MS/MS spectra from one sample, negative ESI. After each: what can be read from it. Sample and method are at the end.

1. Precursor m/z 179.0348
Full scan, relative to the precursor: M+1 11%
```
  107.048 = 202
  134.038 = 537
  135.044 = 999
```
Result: Composition C9H7O4-; not identified further. Class: Cinnamic acids and derivatives. May be an in-source fragment. RT = 200 s Collision energy 30.
Annotated peaks: 134.038 = C8H6O2-•; 135.044 = C8H7O2- loss of CO2

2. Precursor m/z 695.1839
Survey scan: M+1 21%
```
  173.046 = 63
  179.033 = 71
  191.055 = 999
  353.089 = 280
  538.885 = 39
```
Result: C31H35O18-; most likely C31H36O18 as [M-H]-. No structure assigned. RT = 185 s Collision energy 30.
Annotated peaks: 191.055 = C7H11O6-; 353.089 = C16H17O9-

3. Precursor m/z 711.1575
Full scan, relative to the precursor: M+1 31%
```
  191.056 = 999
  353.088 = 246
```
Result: C34H31O17-; most likely C34H32O17 as [M-H]-. No structure assigned. RT = 211 s Collision energy 30.
Annotated peaks: 191.056 = C7H11O6-; 353.088 = C16H17O9-

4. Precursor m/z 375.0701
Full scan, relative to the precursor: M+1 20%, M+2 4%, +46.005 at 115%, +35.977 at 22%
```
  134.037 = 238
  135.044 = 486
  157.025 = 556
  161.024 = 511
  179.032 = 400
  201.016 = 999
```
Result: [M+Na-2H]- of C16H18O9, probably Chlorogenic Acid, O=C(C=Cc1ccc(O)c(O)c1)OC1CC(O)(C(=O)O)CC(O)C1O. Class: Cinnamic acids and derivatives. This ion alone may not settle the call. RT = 183 s Collision energy 30.
Annotated peaks: 134.037 = C8H6O2-•; 135.044 = C8H7O2- from *C=Cc1ccc(O)c(O)c1; 161.024 = C9H5O3- from *C(=O)C=Cc1ccc(O)c(O)c1; 179.032 = C7H8NaO4-; 201.016 = C9H6NaO4-

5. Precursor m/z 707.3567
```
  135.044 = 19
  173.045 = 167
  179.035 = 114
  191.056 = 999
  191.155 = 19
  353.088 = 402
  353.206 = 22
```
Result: No confident formula. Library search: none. The spectrum may be mixed. RT = 189 s Collision energy 30.

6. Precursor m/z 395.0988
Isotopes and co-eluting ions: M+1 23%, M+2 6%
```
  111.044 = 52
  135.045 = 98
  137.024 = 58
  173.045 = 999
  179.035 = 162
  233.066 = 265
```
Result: Tentatively CC(=O)OC1C(O)CC(O)(C(=O)O)CC1OC(=O)C=Cc1ccc(O)c(O)c1 or a related isomer (C18H20O10, [M-H]-). Class: Organooxygen compounds. RT = 206 s Collision energy 30.
Structure candidates for C18H20O10 [M-H]-, most likely first: CC(=O)OC1C(O)CC(O)(C(=O)O)CC1OC(=O)C=Cc1ccc(O)c(O)c1: 35%; CC(=O)OC1(C(=O)O)CC(O)C(OC(=O)C=Cc2ccc(O)c(O)c2)C(O)C1: 6%; CC(=O)OC1CC(O)(C(=O)O)CC(O)C1OC(=O)C=Cc1ccc(O)c(O)c1 (in silico): 5%; other: 54%
Annotated peaks: 135.045 = C8H7O2-; 137.024 = C7H5O3-; 173.045 = C7H9O5-; 179.035 = C9H7O4-; 233.066 = C9H13O7-

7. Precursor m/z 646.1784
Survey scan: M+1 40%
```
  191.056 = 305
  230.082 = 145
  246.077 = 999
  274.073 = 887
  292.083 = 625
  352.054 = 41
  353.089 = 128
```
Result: Formula candidates: C30H32NO15- (100% of fragment height). Top candidate: [M-H]- of C30H33NO15. Assuming C30H32NO15-: assigned ions: 353.089 C16H17O9-, 292.083 C14H14NO6-, 274.073 C14H12NO5-, 246.077 C13H12NO4-, 230.082 C13H12NO3-, 191.056 C7H11O6-. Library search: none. RT = 210 s Collision energy 30.

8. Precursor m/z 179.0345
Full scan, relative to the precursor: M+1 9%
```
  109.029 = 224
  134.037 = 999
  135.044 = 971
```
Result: [M-H]- of C9H8O4, probably Caffeic acid, O=C(O)C=Cc1ccc(O)c(O)c1. RT = 190 s Collision energy 30.
Structure candidates for C9H8O4 [M-H]-, most likely first: Caffeic acid, O=C(O)C=Cc1ccc(O)c(O)c1: 73%; other: 27%
Annotated peaks: 109.029 = C6H5O2- from *c1ccc(O)c(O)c1; 134.037 = C8H6O2-•; 135.044 = C8H7O2- loss of CO2

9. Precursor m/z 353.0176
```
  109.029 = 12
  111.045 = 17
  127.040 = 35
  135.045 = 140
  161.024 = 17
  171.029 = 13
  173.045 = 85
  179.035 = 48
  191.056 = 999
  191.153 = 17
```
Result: Formula candidates: C15H13O6S2- (95% of fragment height). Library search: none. The spectrum may be mixed. RT = 188 s Collision energy 30.

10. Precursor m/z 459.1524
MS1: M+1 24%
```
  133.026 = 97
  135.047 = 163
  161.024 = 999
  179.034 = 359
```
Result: Tentatively CC(O)(CO)C(O)COC1OC(COC(=O)C=Cc2ccc(O)c(O)c2)C(O)C(O)C1O or a related isomer (C20H28O12, [M-H]-). Class: Fatty Acyls. RT = 202 s Collision energy 30.
Annotated peaks: 161.024 = C9H5O3-; 179.034 = C9H7O4-

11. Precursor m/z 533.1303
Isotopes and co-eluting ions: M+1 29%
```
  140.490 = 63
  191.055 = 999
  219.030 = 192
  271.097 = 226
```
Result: Tentative composition C25H25O13-. RT = 206 s Collision energy 30.
Annotated peaks: 191.055 = C7H11O6-; 219.030 = C11H7O5-; 271.097 = C16H15O4-

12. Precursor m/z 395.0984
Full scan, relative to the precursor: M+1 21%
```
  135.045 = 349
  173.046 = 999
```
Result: Tentative composition C18H19O10-. RT = 196 s Collision energy 30.
Annotated peaks: 135.045 = C8H7O2-; 173.046 = C7H9O5-

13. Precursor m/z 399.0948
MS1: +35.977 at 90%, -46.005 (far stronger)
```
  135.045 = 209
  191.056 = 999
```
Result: Composition C17H19O11-; not identified further. Class: Cinnamic acids and derivatives. This ion alone may not settle the call. RT = 201 s Collision energy 30.
Annotated peaks: 135.045 = C8H7O2-; 191.056 = C7H11O6-

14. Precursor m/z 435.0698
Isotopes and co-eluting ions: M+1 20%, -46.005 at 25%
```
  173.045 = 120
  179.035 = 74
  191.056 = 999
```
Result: Tentative composition C17H20ClO11-. This ion alone may not settle the call. RT = 188 s Collision energy 30.
Annotated peaks: 173.045 = C7H9O5-; 179.035 = C9H7O4-; 191.056 = C7H11O6-

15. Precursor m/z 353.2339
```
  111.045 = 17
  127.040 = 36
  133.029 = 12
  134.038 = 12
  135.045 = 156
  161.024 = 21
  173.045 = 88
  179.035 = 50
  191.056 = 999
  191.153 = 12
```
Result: Composition C20H33O5-; not identified further. Some main peaks are unassigned, so the spectrum may be mixed. The spectrum may be mixed. RT = 190 s Collision energy 30.

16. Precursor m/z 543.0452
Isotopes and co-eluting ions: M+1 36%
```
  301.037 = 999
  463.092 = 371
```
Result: C21H19O15S-; most likely C21H20O15S as [M-H]-. No structure assigned. Class: Flavonoids. RT = 207 s Collision energy 30.

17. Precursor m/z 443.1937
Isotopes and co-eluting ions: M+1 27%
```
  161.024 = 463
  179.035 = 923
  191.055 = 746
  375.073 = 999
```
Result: Tentative composition C21H31O10-. This scan alone may not settle the call. RT = 202 s Collision energy 30.
Structure candidates for C21H32O10 [M-H]-, most likely first: dihydrophaseic acid 4-O-glucoside, CC(C=CC1(O)C2(C)COC1(C)CC(OC1OC(CO)C(O)C(O)C1O)C2)=CC(=O)O: 27%; CC1=CCC(OC2OC(CO)C(O)C(O)C2O)C2(C)CCC3(O)C(OC(=O)C3(C)O)C12: 4%; other: 69%
Annotated peaks: 161.024 = C9H5O3-; 179.035 = C9H7O4-; 191.055 = C7H11O6-

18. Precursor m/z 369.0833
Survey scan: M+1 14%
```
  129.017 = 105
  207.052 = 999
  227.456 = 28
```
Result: C16H17O10-; most likely C16H18O10 as [M-H]-. No structure assigned. RT = 206 s Collision energy 30.
Structure candidates for C16H18O10 [M-H]-, most likely first: O=C(C=Cc1ccc(O)c(O)c1)OC1CC(O)(C(=O)O)C(O)C(O)C1O: 12%; O=C(C=Cc1ccc(O)c(O)c1)OC1C(O)C(O)CC(O)(C(=O)O)C1O (in silico): 6%; other: 82%
Annotated peaks: 207.052 = C7H11O7-

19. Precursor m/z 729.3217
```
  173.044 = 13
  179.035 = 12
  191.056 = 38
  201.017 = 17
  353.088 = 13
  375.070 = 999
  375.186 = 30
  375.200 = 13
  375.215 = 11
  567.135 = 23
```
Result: Formula candidates: C42H50O9P- (93% of fragment height). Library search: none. The spectrum may be mixed. RT = 190 s Collision energy 30.

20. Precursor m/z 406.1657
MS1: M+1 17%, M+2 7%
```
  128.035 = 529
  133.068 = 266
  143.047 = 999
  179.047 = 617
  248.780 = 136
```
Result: Tentatively CCCCCC(O)SCC(NC(=O)CCC(N)C(=O)O)C(=O)NCC(=O)O or a related isomer (C16H29N3O7S, [M-H]-). Class: Carboxylic acids and derivatives. RT = 213 s Collision energy 30.
Annotated peaks: 128.035 = C5H6NO3-; 143.047 = C5H7N2O3-; 179.047 = C8H7N2O3-

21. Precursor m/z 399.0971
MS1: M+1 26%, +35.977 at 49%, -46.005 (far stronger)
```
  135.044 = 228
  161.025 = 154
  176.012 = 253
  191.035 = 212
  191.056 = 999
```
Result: Tentative composition C17H19O11-. RT = 202 s Collision energy 30.
Annotated peaks: 135.044 = C8H7O2-; 161.025 = C9H5O3-; 191.035 = C10H7O4-; 191.056 = C7H11O6-

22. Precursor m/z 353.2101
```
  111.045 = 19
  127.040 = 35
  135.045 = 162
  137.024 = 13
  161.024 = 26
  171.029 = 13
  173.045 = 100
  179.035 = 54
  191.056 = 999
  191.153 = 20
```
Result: Formula candidates: C16H34O6P- (95% of fragment height). Top candidate: [M-H]- of C16H35O6P. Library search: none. The spectrum may be mixed. RT = 195 s Collision energy 30.

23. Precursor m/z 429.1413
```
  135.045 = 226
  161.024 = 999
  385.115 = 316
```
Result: Tentative composition C19H25O11-. RT = 207 s Collision energy 30.
Annotated peaks: 135.045 = C8H7O2-; 161.024 = C9H5O3-; 385.115 = C17H21O10- loss of C2H4O

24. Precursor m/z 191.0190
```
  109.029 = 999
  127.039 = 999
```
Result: Composition C6H7O7-; not identified further. This scan alone may not settle the call. The spectrum may be mixed. RT = 196 s Collision energy 30.

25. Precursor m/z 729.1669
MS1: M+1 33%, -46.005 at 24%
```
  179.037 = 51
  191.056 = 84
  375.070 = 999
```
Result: Composition C32H34NaO18-; not identified further. This ion alone may not settle the call. RT = 210 s Collision energy 30.
Annotated peaks: 191.056 = C7H11O6-

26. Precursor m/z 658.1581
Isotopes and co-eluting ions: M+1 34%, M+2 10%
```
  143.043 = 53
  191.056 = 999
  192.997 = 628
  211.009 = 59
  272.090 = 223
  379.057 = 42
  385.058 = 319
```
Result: Tentative composition C26H32N3O15S-. RT = 192 s Collision energy 30.
Annotated peaks: 191.056 = C7H11O6-; 192.997 = C9H5O3S-; 211.009 = C5H7O9-

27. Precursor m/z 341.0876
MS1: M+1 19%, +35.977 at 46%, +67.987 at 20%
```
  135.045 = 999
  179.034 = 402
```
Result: [M-H]- of C15H18O9; probably Caffeic acid hexoside, O=C(C=Cc1ccc(O)c(O)c1)OC1OC(CO)C(O)C(O)C1O or a near isomer. RT = 203 s Collision energy 30.
Structure candidates for C15H18O9 [M-H]-, most likely first: Caffeic acid hexoside, O=C(C=Cc1ccc(O)c(O)c1)OC1OC(CO)C(O)C(O)C1O: 13%; O=C(C=Cc1ccc(O)c(O)c1)OC1C(O)C(O)C(O)C(O)C1O: 5%; O=CC(OC(=O)C=Cc1ccc(O)c(O)c1)C(O)C(O)C(O)CO: 5%; Glucocaffeic acid, O=C(O)C=Cc1ccc(OC2OC(CO)C(O)C(O)C2O)c(O)c1: 4%; Caffeic acid 3-glucoside, O=C(O)C=Cc1ccc(O)c(OC2OC(CO)C(O)C(O)C2O)c1: 3%; other: 70%
Annotated peaks: 135.045 = C8H7O2-; 179.034 = C9H7O4-

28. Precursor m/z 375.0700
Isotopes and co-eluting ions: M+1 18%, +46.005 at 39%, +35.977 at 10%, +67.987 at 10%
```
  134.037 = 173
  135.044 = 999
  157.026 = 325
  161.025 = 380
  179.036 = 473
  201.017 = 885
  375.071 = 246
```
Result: [M+Na-2H]- of C16H18O9, probably Chlorogenic Acid, O=C(C=Cc1ccc(O)c(O)c1)OC1CC(O)(C(=O)O)CC(O)C1O. Class: Cinnamic acids and derivatives. This ion alone may not settle the call. RT = 214 s Collision energy 30.
Annotated peaks: 134.037 = C8H6O2-•; 135.044 = C8H7O2- from *C=Cc1ccc(O)c(O)c1; 157.026 = C8H6NaO2-; 161.025 = C9H5O3- from *C(=O)C=Cc1ccc(O)c(O)c1; 179.036 = C9H7O4- caffeate; 201.017 = C9H6NaO4-; 375.071 = C16H16NaO9- (precursor)

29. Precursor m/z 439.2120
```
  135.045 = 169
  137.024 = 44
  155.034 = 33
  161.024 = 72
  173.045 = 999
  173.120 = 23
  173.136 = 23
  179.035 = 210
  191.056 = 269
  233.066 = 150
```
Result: Formula candidates: C18H35N2O8S- (97% of fragment height). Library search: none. The spectrum may be mixed. RT = 203 s Collision energy 30.

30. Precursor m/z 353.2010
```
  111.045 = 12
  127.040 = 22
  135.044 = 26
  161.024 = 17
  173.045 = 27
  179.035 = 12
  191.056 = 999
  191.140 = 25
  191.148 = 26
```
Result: Formula candidates: C16H33O6S- (93% of fragment height). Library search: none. The spectrum may be mixed. RT = 209 s Collision energy 30.

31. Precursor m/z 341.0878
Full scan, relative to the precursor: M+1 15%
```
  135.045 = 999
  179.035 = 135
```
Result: [M-H]- of C15H18O9; probably Caffeic acid hexoside, O=C(C=Cc1ccc(O)c(O)c1)OC1OC(CO)C(O)C(O)C1O or a near isomer. RT = 185 s Collision energy 30.
Structure candidates for C15H18O9 [M-H]-, most likely first: Caffeic acid hexoside, O=C(C=Cc1ccc(O)c(O)c1)OC1OC(CO)C(O)C(O)C1O: 13%; O=C(C=Cc1ccc(O)c(O)c1)OC1C(O)C(O)C(O)C(O)C1O: 5%; O=CC(OC(=O)C=Cc1ccc(O)c(O)c1)C(O)C(O)C(O)CO: 5%; Glucocaffeic acid, O=C(O)C=Cc1ccc(OC2OC(CO)C(O)C(O)C2O)c(O)c1: 4%; Caffeic acid 3-glucoside, O=C(O)C=Cc1ccc(O)c(OC2OC(CO)C(O)C(O)C2O)c1: 3%; other: 70%
Annotated peaks: 135.045 = C8H7O2-; 179.035 = C9H7O4-

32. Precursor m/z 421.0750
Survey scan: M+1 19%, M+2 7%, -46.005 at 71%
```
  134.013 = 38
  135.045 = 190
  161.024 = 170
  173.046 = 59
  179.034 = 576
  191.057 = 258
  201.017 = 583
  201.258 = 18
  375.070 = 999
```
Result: Tentative composition C17H18NaO11-. This ion alone may not settle the call. RT = 183 s Collision energy 30.
Annotated peaks: 135.045 = C8H7O2-; 161.024 = C9H5O3-; 173.046 = C7H9O5-; 179.034 = C9H7O4-; 191.057 = C7H11O6-; 201.017 = C9H6NaO4-; 375.070 = C16H16NaO9- loss of CH2O2

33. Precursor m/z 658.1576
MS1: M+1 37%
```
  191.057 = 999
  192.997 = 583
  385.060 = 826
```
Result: Tentative composition C26H32N3O15S-. RT = 182 s Collision energy 30.
Structure candidates for C26H33N3O15S [M-H]-, most likely first: NC(CCC(=O)NC(CSc1cc(C=CC(=O)OC2CC(O)(C(=O)O)CC(O)C2O)cc(O)c1O)C(=O)NCC(=O)O)C(=O)O (in silico): 10%; NC(CCC(=O)NC(CSc1c(C=CC(=O)OC2CC(O)(C(=O)O)CC(O)C2O)ccc(O)c1O)C(=O)NCC(=O)O)C(=O)O (in silico): 6%; other: 84%
Annotated peaks: 191.057 = C10H9NO3-•

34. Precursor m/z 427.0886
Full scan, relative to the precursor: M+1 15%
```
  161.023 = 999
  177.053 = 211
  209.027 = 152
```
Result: Tentative composition C18H19O12-. RT = 198 s Collision energy 30.
Structure candidates for C16H16O10 [M+CH3COO]-, most likely first: O=C(O)c1cc(=O)oc2cc(OC3OC(CO)C(O)C(O)C3O)ccc12: 12%; O=C(O)c1cc2ccc(OC3OC(CO)C(O)C(O)C3O)cc2oc1=O: 6%; other: 82%
Annotated peaks: 161.023 = C9H5O3-

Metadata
Organism or sample type: Ipomoea batatas
Acquired on: Shimadzu LCMS-9030
Preparation in this study: Leaves ground in liquid nitrogen, extracted with 80% ice-cold methanol, sonicated, centrifuged, filtered (0.22 µm). Reversed-phase C18 UHPLC, Shimadzu LCMS-9030 qTOF, negative mode.
Run details: extract: 80% methanol; method: reversed-phase C18, negative mode, Shimadzu LCMS-9030 qTOF; material: leaves; strain: Jane; number: 3
Study: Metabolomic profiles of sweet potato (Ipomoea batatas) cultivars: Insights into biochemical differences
